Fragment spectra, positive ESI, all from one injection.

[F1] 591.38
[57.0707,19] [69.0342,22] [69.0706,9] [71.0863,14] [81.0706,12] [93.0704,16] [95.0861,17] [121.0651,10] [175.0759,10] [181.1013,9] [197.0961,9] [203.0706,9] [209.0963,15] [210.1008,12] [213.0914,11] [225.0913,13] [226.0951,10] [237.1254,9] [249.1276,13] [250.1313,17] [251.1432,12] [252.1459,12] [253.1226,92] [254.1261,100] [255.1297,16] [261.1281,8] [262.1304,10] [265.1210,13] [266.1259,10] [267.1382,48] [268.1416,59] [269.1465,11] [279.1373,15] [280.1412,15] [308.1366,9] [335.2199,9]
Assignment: By mass alone: 121.0651 C8H9O+, 95.0861 C7H11+, 93.0704 C7H9+, 81.0706 C6H9+. tR 8.4 min.

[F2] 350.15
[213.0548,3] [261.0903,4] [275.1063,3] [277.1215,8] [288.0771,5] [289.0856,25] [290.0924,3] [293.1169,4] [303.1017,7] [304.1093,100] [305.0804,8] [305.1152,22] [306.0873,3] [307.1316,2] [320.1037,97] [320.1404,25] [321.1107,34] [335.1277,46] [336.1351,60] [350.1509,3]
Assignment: Not annotated. tR 6.1 min.

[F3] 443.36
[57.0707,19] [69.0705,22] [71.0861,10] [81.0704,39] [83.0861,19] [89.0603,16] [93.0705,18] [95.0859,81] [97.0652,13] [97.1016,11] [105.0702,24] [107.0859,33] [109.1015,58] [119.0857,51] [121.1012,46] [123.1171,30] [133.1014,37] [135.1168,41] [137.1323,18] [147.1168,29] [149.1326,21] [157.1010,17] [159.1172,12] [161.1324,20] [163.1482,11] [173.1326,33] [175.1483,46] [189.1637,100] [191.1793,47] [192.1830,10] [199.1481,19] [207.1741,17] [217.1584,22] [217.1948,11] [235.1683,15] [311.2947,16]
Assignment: By mass alone: 173.1326 C13H17+, 163.1482 C12H19+, 161.1324 C12H17+, 159.1172 C12H15+, 157.1010 C12H13+, 149.1326 C11H17+, 147.1168 C11H15+, 137.1323 C10H17+, 135.1168 C10H15+, 133.1014 C10H13+, 123.1171 C9H15+, 121.1012 C9H13+, 119.0857 C9H11+, 109.1015 C8H13+, 107.0859 C8H11+, 105.0702 C8H9+, 97.1016 C7H13+, 97.0652 C6H9O+, 95.0859 C7H11+, 93.0705 C7H9+, 89.0603 C4H9O2+, 83.0861 C6H11+, 81.0704 C6H9+, 71.0861 C5H11+, 69.0705 C5H9+. tR 6.7 min.

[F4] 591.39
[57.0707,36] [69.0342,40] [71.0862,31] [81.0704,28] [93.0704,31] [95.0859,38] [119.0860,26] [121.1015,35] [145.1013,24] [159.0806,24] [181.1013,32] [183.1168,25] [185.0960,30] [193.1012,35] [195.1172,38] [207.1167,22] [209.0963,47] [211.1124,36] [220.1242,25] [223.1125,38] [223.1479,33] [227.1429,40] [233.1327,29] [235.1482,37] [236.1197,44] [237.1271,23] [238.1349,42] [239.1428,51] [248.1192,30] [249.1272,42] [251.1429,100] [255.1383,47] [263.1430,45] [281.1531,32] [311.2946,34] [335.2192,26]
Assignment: By mass alone: 145.1013 C11H13+, 121.1015 C9H13+, 119.0860 C9H11+, 95.0859 C7H11+, 93.0704 C7H9+, 81.0704 C6H9+. tR 8.4 min.

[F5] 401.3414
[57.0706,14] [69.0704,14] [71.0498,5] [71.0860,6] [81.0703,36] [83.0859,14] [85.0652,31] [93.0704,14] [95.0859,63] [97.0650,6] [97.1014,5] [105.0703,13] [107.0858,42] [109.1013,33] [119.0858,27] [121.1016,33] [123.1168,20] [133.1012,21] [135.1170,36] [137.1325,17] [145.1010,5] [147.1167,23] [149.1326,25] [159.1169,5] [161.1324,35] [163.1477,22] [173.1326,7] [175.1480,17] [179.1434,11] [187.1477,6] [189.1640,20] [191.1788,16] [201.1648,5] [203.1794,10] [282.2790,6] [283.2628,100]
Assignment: By mass alone: 173.1326 C13H17+, 161.1324 C12H17+, 159.1169 C12H15+, 149.1326 C11H17+, 147.1167 C11H15+, 145.1010 C11H13+, 137.1325 C10H17+, 135.1170 C10H15+, 133.1012 C10H13+, 123.1168 C9H15+, 121.1016 C9H13+, 119.0858 C9H11+, 109.1013 C8H13+, 107.0858 C8H11+, 105.0703 C8H9+, 97.0650 C6H9O+, 95.0859 C7H11+, 93.0704 C7H9+, 85.0652 C5H9O+, 83.0859 C6H11+, 81.0703 C6H9+, 71.0860 C5H11+, 71.0498 C4H7O+, 69.0704 C5H9+. tR 6.4 min.

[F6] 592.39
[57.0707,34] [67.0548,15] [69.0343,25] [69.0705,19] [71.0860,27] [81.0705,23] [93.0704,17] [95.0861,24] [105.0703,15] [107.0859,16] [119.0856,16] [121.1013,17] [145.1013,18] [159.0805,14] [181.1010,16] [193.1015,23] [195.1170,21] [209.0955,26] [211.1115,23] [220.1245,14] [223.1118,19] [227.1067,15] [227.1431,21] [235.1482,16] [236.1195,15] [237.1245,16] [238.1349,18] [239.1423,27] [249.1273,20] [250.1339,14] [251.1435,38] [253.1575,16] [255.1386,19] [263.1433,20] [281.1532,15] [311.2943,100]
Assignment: By mass alone: 145.1013 C11H13+, 121.1013 C9H13+, 119.0856 C9H11+, 107.0859 C8H11+, 105.0703 C8H9+, 95.0861 C7H11+, 93.0704 C7H9+, 81.0705 C6H9+, 71.0860 C5H11+, 69.0705 C5H9+, 67.0548 C5H7+. tR 8.4 min.

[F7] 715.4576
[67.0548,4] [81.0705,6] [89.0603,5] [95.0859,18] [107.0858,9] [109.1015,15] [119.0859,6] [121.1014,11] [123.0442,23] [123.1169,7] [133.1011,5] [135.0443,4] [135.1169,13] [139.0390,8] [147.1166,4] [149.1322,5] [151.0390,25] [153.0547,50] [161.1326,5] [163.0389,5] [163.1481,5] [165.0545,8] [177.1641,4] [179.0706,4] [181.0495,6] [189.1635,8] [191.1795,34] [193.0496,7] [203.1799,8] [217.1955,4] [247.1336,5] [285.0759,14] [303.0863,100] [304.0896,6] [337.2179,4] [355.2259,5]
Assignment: By mass alone: 153.0547 C8H9O3+, 151.0390 C8H7O3+, 139.0390 C7H7O3+, 135.1169 C10H15+, 133.1011 C10H13+, 123.1169 C9H15+, 123.0442 C7H7O2+, 121.1014 C9H13+, 119.0859 C9H11+, 109.1015 C8H13+, 107.0858 C8H11+, 95.0859 C7H11+, 89.0603 C4H9O2+, 81.0705 C6H9+. tR 7.6 min.

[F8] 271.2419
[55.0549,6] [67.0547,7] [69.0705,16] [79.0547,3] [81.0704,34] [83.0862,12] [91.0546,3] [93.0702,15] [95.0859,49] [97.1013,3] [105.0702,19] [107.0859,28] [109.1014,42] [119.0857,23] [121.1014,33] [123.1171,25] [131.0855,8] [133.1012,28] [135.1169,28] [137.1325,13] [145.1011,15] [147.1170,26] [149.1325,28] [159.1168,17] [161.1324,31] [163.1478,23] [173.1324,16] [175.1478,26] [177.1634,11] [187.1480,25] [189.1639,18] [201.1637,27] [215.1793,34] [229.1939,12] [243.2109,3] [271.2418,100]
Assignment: By mass alone: 173.1324 C13H17+, 161.1324 C12H17+, 159.1168 C12H15+, 149.1325 C11H17+, 147.1170 C11H15+, 145.1011 C11H13+, 137.1325 C10H17+, 135.1169 C10H15+, 133.1012 C10H13+, 131.0855 C10H11+, 123.1171 C9H15+, 121.1014 C9H13+, 119.0857 C9H11+, 109.1014 C8H13+, 107.0859 C8H11+, 105.0702 C8H9+, 97.1013 C7H13+, 95.0859 C7H11+, 93.0702 C7H9+, 91.0546 C7H7+, 83.0862 C6H11+, 81.0704 C6H9+, 79.0547 C6H7+, 67.0547 C5H7+. tR 9.6 min.

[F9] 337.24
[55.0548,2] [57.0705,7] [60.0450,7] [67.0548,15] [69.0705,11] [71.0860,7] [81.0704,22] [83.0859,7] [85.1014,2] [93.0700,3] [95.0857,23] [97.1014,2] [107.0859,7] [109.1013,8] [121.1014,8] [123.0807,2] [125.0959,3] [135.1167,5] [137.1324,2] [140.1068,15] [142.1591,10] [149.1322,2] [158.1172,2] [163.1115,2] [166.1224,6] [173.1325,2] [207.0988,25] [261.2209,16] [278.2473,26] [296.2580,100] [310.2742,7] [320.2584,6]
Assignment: By mass alone: 142.1591 C9H20N+, 135.1167 C10H15+, 121.1014 C9H13+, 109.1013 C8H13+, 107.0859 C8H11+, 95.0857 C7H11+, 83.0859 C6H11+, 81.0704 C6H9+, 71.0860 C5H11+, 69.0705 C5H9+, 67.0548 C5H7+, 60.0450 C2H6NO+, 57.0705 C4H9+. tR 6.3 min.

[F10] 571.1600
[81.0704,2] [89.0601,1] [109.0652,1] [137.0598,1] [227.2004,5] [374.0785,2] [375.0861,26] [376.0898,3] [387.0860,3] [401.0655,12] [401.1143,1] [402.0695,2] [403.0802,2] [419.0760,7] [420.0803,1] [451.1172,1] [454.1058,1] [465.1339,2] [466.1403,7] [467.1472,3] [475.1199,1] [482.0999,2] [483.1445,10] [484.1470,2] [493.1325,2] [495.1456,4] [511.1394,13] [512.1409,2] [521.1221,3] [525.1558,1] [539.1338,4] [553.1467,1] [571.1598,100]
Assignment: By mass alone: 81.0704 C6H9+. tR 6.3 min.

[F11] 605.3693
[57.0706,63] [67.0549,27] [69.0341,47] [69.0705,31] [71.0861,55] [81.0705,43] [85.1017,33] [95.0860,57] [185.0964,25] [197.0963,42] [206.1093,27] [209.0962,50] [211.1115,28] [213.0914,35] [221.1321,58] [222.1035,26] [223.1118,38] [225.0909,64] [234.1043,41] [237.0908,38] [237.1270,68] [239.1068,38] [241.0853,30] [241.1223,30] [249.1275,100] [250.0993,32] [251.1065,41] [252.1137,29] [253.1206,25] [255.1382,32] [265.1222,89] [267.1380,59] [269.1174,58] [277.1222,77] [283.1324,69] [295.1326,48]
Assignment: By mass alone: 95.0860 C7H11+, 85.1017 C6H13+, 81.0705 C6H9+, 71.0861 C5H11+, 69.0705 C5H9+, 69.0341 C4H5O+. tR 7.5 min.

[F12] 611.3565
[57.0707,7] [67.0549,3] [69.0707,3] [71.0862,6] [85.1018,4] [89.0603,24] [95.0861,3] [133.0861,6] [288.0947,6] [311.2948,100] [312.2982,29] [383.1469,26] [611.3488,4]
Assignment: By mass alone: 133.0861 C6H13O3+, 89.0603 C4H9O2+. tR 8.5 min.

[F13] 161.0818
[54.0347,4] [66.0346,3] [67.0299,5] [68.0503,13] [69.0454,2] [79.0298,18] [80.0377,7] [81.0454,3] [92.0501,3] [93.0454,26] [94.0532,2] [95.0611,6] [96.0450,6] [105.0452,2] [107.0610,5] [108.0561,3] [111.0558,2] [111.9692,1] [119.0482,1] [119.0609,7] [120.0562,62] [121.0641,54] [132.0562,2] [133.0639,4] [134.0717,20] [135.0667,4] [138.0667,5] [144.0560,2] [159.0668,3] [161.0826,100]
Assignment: By mass alone: 159.0668 C8H7N4+, 135.0667 C6H7N4+, 134.0717 C7H8N3+, 120.0562 C6H6N3+, 119.0609 C7H7N2+, 107.0610 C6H7N2+, 96.0450 C5H6NO+, 95.0611 C5H7N2+, 93.0454 C5H5N2+. tR 9.3 min.

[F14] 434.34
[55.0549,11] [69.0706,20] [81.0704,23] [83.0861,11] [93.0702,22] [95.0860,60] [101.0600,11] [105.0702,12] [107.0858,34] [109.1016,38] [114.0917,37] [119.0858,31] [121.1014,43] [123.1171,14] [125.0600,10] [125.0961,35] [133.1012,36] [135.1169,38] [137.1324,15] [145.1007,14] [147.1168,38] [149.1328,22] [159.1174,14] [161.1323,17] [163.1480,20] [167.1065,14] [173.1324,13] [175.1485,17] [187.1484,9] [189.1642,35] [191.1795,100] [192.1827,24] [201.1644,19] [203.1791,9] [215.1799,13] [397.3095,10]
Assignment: By mass alone: 173.1324 C13H17+, 163.1480 C12H19+, 161.1323 C12H17+, 159.1174 C12H15+, 149.1328 C11H17+, 147.1168 C11H15+, 137.1324 C10H17+, 135.1169 C10H15+, 133.1012 C10H13+, 125.0961 C8H13O+, 125.0600 C7H9O2+, 123.1171 C9H15+, 121.1014 C9H13+, 119.0858 C9H11+, 114.0917 C6H12NO+, 109.1016 C8H13+, 107.0858 C8H11+, 105.0702 C8H9+, 101.0600 C5H9O2+, 95.0860 C7H11+, 93.0702 C7H9+, 83.0861 C6H11+, 81.0704 C6H9+. tR 5.8 min.

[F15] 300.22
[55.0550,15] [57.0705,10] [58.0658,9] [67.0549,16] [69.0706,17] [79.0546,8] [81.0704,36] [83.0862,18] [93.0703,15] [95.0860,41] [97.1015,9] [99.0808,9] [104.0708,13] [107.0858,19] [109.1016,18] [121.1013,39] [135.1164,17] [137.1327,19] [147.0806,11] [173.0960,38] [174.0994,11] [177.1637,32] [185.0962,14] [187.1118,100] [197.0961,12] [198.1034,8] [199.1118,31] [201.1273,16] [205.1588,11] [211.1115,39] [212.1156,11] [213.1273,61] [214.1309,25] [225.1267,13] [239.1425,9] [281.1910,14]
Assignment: By mass alone: 137.1327 C10H17+, 121.1013 C9H13+, 109.1016 C8H13+, 107.0858 C8H11+, 99.0808 C6H11O+, 97.1015 C7H13+, 95.0860 C7H11+, 93.0703 C7H9+, 83.0862 C6H11+, 81.0704 C6H9+, 79.0546 C6H7+, 58.0658 C3H8N+. tR 5.6 min.

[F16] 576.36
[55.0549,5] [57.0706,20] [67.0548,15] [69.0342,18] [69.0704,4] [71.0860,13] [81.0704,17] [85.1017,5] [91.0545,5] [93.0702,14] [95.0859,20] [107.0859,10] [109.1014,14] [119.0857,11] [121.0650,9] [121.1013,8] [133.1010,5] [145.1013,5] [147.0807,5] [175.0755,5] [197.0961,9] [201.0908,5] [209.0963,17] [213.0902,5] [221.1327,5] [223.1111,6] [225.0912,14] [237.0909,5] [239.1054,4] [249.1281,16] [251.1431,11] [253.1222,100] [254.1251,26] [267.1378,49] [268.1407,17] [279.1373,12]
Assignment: By mass alone: 145.1013 C11H13+, 121.1013 C9H13+, 121.0650 C8H9O+, 119.0857 C9H11+, 109.1014 C8H13+, 107.0859 C8H11+, 95.0859 C7H11+, 93.0702 C7H9+, 85.1017 C6H13+, 81.0704 C6H9+, 71.0860 C5H11+, 67.0548 C5H7+. tR 8.2 min.

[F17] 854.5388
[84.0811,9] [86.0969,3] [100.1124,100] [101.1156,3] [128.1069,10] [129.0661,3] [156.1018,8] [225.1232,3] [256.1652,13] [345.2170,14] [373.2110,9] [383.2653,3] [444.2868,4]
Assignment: By mass alone: 156.1018 C8H14NO2+, 128.1069 C7H14NO+, 100.1124 C6H14N+, 84.0811 C5H10N+. tR 5.7 min.

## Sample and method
Organism or sample type: Euphorbiaceae
Acquired on: Q-Exactive Plus
Preparation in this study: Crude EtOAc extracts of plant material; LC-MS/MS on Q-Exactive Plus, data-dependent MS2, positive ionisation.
Material: plant crude extract
Extract: ethyl acetate
Method: Q-Exactive Plus, ddMS2, positive mode
Setting: New Caledonia
Data set: New Caledonian Euphorbiaceae part2
